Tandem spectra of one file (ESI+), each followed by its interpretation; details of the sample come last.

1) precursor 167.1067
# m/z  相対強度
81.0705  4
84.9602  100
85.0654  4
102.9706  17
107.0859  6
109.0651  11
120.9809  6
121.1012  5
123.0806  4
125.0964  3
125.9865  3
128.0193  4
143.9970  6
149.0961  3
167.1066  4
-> C10H15O2+; most likely C10H14O2 as [M+H]+. No structure assigned. Much of the strong signal is not assigned to this ion. Retention 94 s.

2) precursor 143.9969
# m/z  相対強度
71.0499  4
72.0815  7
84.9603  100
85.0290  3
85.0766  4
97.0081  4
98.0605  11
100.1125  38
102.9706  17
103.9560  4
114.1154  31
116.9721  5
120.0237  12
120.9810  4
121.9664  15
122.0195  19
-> Likely inorganic or metal-containing ion. This scan alone may not settle the call. Retention 71 s.

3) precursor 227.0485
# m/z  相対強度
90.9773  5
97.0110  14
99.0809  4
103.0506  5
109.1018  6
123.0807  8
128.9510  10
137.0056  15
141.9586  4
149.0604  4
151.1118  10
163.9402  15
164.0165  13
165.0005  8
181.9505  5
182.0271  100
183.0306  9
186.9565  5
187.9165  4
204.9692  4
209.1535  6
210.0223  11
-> C9H11N2O3S+; most likely C9H10N2O3S as [M+H]+. No structure assigned. Retention 69 s.
Peak formulas, by exact mass: m/z 97.0110 C5H5S+ loss of C4H6N2O3; m/z 99.0809 C6H11O+ loss of C3N2O2S; m/z 103.0506 C3H7N2O2+ loss of C6H4OS; m/z 123.0807 C8H11O+ loss of CN2O2S; m/z 137.0056 C7H5OS+ loss of C2H6N2O2; m/z 149.0604 C9H9O2+ loss of H2N2OS; m/z 164.0165 C8H6NOS+ loss of CH5NO2; m/z 165.0005 C8H5O2S+ loss of CH6N2O; m/z 182.0271 C8H8NO2S+ loss of CH3NO; m/z 210.0223 C9H8NO3S+ loss of NH3

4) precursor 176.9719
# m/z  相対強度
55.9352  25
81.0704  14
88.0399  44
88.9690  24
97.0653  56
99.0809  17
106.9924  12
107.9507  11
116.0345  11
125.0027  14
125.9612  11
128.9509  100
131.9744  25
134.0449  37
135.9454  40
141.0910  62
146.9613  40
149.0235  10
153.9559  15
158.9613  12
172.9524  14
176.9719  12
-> Likely iron adduct ion: FeC3H7NO4+. Retention 68 s.

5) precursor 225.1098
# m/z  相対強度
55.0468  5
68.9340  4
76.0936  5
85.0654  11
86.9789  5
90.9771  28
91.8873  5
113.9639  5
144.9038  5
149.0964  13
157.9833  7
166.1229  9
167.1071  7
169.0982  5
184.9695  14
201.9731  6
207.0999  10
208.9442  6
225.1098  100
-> The ion is C10H18NaO4+. This scan alone may not settle the call. Retention 94 s.

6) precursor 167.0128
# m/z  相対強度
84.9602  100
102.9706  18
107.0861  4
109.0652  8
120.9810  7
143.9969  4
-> Likely inorganic or metal-containing ion. Retention 74 s.

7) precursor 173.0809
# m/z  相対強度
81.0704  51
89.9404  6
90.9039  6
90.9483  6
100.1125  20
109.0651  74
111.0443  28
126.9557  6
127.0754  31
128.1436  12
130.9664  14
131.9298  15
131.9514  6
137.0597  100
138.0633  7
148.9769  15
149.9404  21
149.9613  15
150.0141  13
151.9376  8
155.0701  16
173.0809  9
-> C8H13O4+; most likely C8H12O4 as [M+H]+. No structure assigned. Retention 86 s.
Peak formulas, by exact mass: m/z 81.0704 C6H9+ loss of C2H4O4; m/z 109.0651 C7H9O+ loss of CH2O2 + H2O; m/z 111.0443 C6H7O2+ loss of C2H6O2; m/z 127.0754 C7H11O2+ loss of CH2O2; m/z 137.0597 C8H9O2+ loss of 2 H2O; m/z 155.0701 C8H11O3+ loss of H2O; m/z 173.0809 precursor

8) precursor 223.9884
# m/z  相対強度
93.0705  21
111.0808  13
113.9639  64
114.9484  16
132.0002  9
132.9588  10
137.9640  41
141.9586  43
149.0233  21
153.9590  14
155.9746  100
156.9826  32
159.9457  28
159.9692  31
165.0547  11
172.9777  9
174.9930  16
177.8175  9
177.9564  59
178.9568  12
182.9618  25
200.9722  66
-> Likely inorganic or metal-containing ion. Retention 73 s.

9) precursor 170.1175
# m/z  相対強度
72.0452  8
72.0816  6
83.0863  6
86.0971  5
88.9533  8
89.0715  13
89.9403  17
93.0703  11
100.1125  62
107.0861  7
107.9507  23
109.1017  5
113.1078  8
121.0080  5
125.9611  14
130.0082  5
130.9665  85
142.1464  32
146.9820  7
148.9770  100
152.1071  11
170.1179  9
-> Ion formula probably C9H16NO2+. Much of the strong signal is not assigned to this ion. Retention 81 s.

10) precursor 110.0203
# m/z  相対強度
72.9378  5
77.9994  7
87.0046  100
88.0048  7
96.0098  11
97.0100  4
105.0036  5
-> Likely magnesium adduct ion: MgC2H4N3O+. This scan alone may not settle the call. Retention 68 s.

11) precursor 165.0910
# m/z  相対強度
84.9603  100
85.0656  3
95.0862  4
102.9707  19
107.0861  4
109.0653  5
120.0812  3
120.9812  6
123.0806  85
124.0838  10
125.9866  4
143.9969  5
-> The ion is C10H13O2+. Much of the strong signal is not assigned to this ion. Retention 84 s.

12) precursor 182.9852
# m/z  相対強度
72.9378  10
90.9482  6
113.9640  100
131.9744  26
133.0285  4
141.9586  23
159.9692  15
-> Likely inorganic or metal-containing ion. Retention 92 s.

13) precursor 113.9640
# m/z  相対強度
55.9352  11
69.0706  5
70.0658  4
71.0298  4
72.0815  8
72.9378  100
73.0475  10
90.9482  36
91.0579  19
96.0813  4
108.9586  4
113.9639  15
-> Likely iron adduct ion: FeC2H4NO+. Retention 76 s.

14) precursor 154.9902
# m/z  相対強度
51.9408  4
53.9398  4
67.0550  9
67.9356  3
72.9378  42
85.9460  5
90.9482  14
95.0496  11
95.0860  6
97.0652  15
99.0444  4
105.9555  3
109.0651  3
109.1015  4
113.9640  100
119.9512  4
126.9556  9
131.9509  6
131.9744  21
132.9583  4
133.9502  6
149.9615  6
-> Likely iron adduct ion: FeC4H7N2O+. Retention 82 s.

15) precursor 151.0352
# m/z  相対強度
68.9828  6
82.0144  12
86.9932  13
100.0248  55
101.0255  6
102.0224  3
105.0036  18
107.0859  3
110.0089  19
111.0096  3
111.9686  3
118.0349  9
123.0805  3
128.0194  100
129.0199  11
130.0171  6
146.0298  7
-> Likely magnesium adduct ion: MgC5H7N2O2+. Retention 74 s.

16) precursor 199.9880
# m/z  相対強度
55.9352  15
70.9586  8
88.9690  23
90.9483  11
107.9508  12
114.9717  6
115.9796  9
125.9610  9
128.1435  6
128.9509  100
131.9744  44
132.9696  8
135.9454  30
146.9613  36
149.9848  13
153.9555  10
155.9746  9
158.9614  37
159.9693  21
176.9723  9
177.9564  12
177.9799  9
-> Likely inorganic or metal-containing ion. Retention 68 s.

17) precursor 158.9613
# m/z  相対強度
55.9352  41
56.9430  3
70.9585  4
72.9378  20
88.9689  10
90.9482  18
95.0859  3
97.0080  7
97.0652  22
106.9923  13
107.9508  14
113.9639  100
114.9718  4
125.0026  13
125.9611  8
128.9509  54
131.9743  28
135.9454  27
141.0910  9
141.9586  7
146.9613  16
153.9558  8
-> Likely inorganic or metal-containing ion. Retention 73 s.

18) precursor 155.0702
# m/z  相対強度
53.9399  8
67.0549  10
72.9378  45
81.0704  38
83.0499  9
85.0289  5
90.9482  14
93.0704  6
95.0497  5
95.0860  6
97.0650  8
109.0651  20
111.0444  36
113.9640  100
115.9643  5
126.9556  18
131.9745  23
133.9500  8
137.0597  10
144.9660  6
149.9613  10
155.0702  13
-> The ion is C8H11O3+. Much of the strong signal is not assigned to this ion. Retention 87 s.

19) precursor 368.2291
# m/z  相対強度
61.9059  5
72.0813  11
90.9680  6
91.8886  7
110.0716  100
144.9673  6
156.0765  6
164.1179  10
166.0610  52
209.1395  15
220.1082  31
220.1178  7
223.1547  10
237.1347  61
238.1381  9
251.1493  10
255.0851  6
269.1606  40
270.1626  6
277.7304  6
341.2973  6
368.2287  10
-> [M+H]+ of C17H29N5O4; a weak lead is CC(C)CC(NC(=O)C(Cc1cnc[nH]1)NC(=O)C(N)C(C)C)C(=O)O or something close to it. Retention 82 s.
Ranked candidates for C17H29N5O4 [M+H]+: 12% CCC(C)C(NC(=O)C(Cc1cnc[nH]1)NC(=O)C(N)C(C)C)C(=O)O; 12% CC(C)CC(NC(=O)C(Cc1cnc[nH]1)NC(=O)C(N)C(C)C)C(=O)O; 76% not listed
Peak formulas, by exact mass: m/z 72.0813 C4H10N+; m/z 110.0716 C5H8N3+; m/z 156.0765 C6H10N3O2+; m/z 164.1179 C9H14N3+; m/z 166.0610 C7H8N3O2+; m/z 209.1395 C10H17N4O+ loss of C7H13NO3; m/z 220.1082 C11H14N3O2+ loss of C6H16N2O2; m/z 237.1347 C11H17N4O2+ loss of C6H13NO2; m/z 269.1606 C12H21N4O3+ loss of C5H9NO; m/z 368.2287 precursor

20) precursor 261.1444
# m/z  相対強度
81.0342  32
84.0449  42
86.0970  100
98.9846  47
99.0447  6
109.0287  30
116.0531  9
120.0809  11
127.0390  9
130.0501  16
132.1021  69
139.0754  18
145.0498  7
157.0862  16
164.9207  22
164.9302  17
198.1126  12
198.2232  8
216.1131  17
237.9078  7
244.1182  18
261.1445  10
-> [M+H]+ of C11H20N2O5; a weak lead is gamma-Glutamylleucine, CC(C)CC(NC(=O)CCC(N)C(=O)O)C(=O)O or something close to it. Retention 72 s.
Ranked candidates for C11H20N2O5 [M+H]+: 57% gamma-Glutamylleucine, CC(C)CC(NC(=O)CCC(N)C(=O)O)C(=O)O; 9% gamma-Glu-Ile, CCC(C)C(NC(=O)CCC(N)C(=O)O)C(=O)O; 34% not listed
Peak formulas, by exact mass: m/z 81.0342 C5H5O+ loss of C6H16N2O4; m/z 84.0449 C4H6NO+ loss of C7H15NO4; m/z 86.0970 C5H12N+ loss of C6H9NO5; m/z 99.0447 C5H7O2+ loss of C6H14N2O3; m/z 109.0287 C6H5O2+ loss of C5H16N2O3; m/z 120.0809 C8H10N+ loss of C3H11NO5; m/z 127.0390 C6H7O3+ loss of C5H14N2O2; m/z 130.0501 C5H8NO3+ loss of C6H13NO2; m/z 132.1021 C6H14NO2+ loss of C5H7NO3; m/z 139.0754 C8H11O2+ loss of C3H10N2O3; m/z 145.0498 C6H9O4+ loss of C5H12N2O; m/z 157.0862 C8H13O3+ loss of C3H8N2O2; m/z 198.1126 C10H16NO3+ loss of CH5NO2; m/z 244.1182 C11H18NO5+ loss of NH3; m/z 261.1445 precursor

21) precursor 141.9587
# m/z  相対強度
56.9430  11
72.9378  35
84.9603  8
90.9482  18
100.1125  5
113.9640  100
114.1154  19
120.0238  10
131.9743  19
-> Likely inorganic or metal-containing ion. Retention 92 s.

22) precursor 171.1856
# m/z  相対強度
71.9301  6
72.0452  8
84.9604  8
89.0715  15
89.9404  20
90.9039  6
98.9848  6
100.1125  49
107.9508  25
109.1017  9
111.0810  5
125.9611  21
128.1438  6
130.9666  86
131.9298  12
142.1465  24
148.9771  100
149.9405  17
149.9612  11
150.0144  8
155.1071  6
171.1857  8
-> Ion formula probably C10H23N2+. This scan alone may not settle the call. Much of the strong signal is not assigned to this ion. Retention 93 s.

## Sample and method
Organism: Homo sapiens
MS platform: Q Exactive
Study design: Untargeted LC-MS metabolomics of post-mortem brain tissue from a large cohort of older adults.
Material: brain tissue
Project: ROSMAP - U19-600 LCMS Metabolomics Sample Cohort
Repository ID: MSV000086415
